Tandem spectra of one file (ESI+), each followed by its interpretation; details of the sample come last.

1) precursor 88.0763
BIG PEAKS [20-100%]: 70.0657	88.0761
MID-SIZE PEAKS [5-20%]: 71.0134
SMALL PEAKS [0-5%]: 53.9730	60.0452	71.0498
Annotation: Precursor loses H2O to 70.0657. By mass alone: 71.0498 C4H7O+, 70.0657 C4H8N+. Often a marker: 70.0657 (proline immonium); isomers are possible. RT 208 s.

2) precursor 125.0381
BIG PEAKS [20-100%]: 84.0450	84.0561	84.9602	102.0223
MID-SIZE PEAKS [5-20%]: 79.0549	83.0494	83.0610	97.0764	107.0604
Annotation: Unassigned. RT 211 s.

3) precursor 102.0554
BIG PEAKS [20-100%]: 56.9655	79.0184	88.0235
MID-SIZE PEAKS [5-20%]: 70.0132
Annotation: Tentative composition C4H8NO2+. This ion alone may not settle the call. Some main peaks are unassigned, so the spectrum may be mixed. RT 219 s.

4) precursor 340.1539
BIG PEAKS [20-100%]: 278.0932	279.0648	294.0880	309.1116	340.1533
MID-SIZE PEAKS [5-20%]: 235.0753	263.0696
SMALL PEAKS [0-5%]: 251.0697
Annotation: Ion formula C20H22NO4+; adduct and structure open. RT 221 s.

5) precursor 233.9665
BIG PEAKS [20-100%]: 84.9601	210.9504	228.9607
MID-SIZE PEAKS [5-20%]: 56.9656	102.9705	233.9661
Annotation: Reads as inorganic or metal-containing ion. (p = 0.80). RT 228 s.

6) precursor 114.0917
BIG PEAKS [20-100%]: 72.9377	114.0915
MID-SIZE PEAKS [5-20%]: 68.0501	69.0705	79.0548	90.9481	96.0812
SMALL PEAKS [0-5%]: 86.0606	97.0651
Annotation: Likely formula C6H11NO ([M+H]+, ion C6H12NO+). (p = 0.76). RT 235 s.
Annotated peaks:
  68.0501 C4H6N+ loss of C2H6O
  69.0705 C5H9+ loss of CH3NO
  79.0548 C6H7+ loss of H2O + NH3
  86.0606 C4H8NO+ loss of C2H4
  96.0812 C6H10N+ loss of H2O
  97.0651 C6H9O+ loss of NH3
  114.0915 C6H12NO+ precursor
Candidates, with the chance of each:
  12% Caprolactam, OC1=NCCCCC1 as [M+H]+
  4% Aminocaproic acid, NCCCCCC(=O)O as [M+H-H2O]+
  4% Leucine, CC(C)CC(N)C(=O)O as [M+H-H2O]+
  3% 3-iminohexan-2-one, CCCC(=N)C(C)=O as [M+H]+
  77% not listed

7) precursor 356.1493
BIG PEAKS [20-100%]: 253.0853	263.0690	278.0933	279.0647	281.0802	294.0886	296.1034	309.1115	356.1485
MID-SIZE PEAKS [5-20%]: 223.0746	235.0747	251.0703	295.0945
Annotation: Ion formula C20H22NO5+; adduct and structure open. RT 235 s.

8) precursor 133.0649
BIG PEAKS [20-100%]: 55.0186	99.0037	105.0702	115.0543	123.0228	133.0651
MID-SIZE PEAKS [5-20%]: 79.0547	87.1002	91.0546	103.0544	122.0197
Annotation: [M+H]+ of C9H8O, probably cinnamaldehyde, O=CC=Cc1ccccc1. (p = 0.90). RT 245 s.
Annotated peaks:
  55.0186 C3H3O+ loss of C6H6
  79.0547 C6H7+ from *c1ccccc1
  91.0546 C7H7+ benzyl/tropylium
  103.0544 C8H7+ loss of CH2O
  105.0702 C8H9+ loss of CO
  115.0543 C9H7+ loss of H2O
  133.0651 C9H9O+ precursor
Candidates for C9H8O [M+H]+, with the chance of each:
  90% cinnamaldehyde, O=CC=Cc1ccccc1
  10% not listed

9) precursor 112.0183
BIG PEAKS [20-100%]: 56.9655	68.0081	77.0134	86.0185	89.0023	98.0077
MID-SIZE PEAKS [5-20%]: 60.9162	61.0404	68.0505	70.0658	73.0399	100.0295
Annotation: No annotation. RT 251 s.

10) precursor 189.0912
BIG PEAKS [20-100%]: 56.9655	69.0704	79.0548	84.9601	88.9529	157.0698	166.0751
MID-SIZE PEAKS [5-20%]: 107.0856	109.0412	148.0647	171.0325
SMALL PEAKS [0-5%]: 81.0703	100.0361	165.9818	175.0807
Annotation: By mass alone: 107.0856 C8H11+, 79.0548 C6H7+, 69.0704 C5H9+. RT 257 s.

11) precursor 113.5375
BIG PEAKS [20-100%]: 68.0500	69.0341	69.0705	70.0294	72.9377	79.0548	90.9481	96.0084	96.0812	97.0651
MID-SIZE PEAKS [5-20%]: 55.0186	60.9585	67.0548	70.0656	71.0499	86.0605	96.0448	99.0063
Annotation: Unknown. RT 260 s.

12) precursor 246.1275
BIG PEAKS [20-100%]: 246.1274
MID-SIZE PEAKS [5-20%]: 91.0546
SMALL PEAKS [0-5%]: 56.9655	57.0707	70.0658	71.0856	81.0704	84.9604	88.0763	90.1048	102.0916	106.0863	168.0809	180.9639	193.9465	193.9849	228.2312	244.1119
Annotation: Tentative composition C18H16N+. (p = 0.77). RT 267 s.
Annotated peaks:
  57.0707 C4H9+
  70.0658 C4H8N+
  81.0704 C6H9+
  91.0546 C7H7+
  168.0809 C12H10N+ loss of C6H6
  246.1274 C18H16N+ precursor

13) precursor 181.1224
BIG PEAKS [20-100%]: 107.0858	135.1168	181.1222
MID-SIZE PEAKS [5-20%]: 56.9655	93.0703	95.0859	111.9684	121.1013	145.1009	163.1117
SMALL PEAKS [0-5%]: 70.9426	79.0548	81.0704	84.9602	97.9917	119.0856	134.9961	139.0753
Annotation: [M+H]+ of C11H16O2, probably Dihydroactinidiolide, CC1(C)CCCC2(C)OC(=O)C=C12. Class: Benzofurans. (p = 0.80). RT 271 s.
Annotated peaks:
  79.0548 C6H7+
  81.0704 C6H9+
  93.0703 C7H9+ loss of C4H8O2
  95.0859 C7H11+ loss of C4H6O2
  107.0858 C8H11+ loss of C3H6O2
  119.0856 C9H11+ loss of C2H6O2
  121.1013 C9H13+ loss of C2H4O2
  135.1168 C10H15+ loss of CH2O2
  139.0753 C8H11O2+ loss of C3H6
  145.1009 C11H13+ loss of 2 H2O
  163.1117 C11H15O+ loss of H2O
  181.1222 C11H17O2+ precursor
Candidates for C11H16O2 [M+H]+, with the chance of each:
  80% Dihydroactinidiolide, CC1(C)CCCC2(C)OC(=O)C=C12
  20% not listed

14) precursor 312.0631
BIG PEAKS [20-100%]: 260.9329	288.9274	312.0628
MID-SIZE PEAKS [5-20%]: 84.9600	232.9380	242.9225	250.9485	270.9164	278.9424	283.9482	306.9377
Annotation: Reads as inorganic or metal-containing ion. (p = 0.80). RT 272 s.

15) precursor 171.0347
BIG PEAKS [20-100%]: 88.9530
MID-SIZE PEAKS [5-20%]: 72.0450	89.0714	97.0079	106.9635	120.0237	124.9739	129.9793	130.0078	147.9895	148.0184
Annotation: Not annotated. RT 282 s.

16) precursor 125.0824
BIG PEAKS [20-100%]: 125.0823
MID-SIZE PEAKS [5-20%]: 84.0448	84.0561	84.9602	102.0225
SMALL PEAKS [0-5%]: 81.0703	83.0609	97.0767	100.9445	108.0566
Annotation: By mass alone: 97.0767 C5H9N2+, 84.0561 C3H6N3+, 84.0448 C4H6NO+, 83.0609 C4H7N2+, 81.0703 C6H9+. Often a marker: 84.0448 (glutamate or glutamine fragment); isomers are possible. RT 283 s.

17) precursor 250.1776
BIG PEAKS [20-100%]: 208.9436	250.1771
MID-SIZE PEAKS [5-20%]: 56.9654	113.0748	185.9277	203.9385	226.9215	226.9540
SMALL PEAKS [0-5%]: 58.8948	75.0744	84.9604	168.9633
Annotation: Reads as inorganic or metal-containing ion. (p = 0.80). RT 285 s.

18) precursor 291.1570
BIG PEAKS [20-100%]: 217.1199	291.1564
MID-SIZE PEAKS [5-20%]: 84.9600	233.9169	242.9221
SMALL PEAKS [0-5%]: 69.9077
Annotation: Tentative composition C15H24NaO4+. (p = 0.64). RT 287 s.
Annotated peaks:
  217.1199 C12H18NaO2+ loss of C3H6O2
  291.1564 C15H24NaO4+ precursor

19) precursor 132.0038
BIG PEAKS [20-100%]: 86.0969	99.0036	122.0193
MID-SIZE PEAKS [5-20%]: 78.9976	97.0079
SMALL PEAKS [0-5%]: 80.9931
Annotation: Likely magnesium adduct ion: MgC4H5O2Na+. (p = 0.94). RT 291 s.

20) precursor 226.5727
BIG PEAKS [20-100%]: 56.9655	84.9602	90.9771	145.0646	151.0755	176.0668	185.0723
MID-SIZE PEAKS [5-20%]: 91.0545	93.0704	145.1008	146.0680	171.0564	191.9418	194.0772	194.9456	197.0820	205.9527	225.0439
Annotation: Unassigned. RT 297 s.

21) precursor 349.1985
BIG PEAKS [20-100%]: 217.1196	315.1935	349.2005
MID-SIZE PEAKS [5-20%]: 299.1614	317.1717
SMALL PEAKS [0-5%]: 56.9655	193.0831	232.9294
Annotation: Likely formula C18H30O5 ([M+Na]+, ion C18H30NaO5+). (p = 0.75). RT 312 s.
Annotated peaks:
  193.0831 C9H14NaO3+
  217.1196 C12H18NaO2+
  349.2005 C18H30NaO5+ precursor

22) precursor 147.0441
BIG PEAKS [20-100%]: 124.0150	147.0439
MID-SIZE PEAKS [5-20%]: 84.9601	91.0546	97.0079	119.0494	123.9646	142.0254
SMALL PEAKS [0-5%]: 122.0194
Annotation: Ion formula C9H7O2+; adduct and structure open. Some main peaks are unassigned, so the spectrum may be mixed. RT 315 s.

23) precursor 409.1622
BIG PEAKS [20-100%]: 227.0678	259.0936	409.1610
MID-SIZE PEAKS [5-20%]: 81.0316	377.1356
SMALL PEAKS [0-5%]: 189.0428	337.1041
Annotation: Tentative composition C22H26NaO6+. (p = 0.71). RT 316 s.
Annotated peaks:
  81.0316 C3H6NaO+
  227.0678 C12H12NaO3+
  377.1356 C21H22NaO5+ loss of CH4O
  409.1610 C22H26NaO6+ precursor

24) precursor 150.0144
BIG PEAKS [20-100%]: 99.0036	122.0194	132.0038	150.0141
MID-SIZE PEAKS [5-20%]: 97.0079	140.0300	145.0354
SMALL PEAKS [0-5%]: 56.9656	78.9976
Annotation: Precursor loses H2O to 132.0038, CO to 122.0194. RT 318 s.

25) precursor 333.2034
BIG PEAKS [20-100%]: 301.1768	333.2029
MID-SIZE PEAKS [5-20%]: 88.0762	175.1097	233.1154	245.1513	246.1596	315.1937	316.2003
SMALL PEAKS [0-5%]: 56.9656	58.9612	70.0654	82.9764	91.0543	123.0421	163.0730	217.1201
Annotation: Precursor loses H2O to 315.1937, CH4O to 301.1768. By mass alone: 88.0762 C4H10NO+, 70.0654 C4H8N+. RT 325 s.

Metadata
Mass spectrometer: Q Exactive Plus
Preparation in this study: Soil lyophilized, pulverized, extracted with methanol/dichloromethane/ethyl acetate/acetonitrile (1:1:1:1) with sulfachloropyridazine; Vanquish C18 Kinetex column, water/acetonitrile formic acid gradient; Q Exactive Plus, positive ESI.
Run details: extract: methanol/dichloromethane/ethyl acetate/acetonitrile 1:1:1:1; state: OK; setting: city: Norman; method: C18 reverse phase, positive mode, Q Exactive Plus; material: backyard soil
Project: Universtiy of Oklahoma USA soils 2019
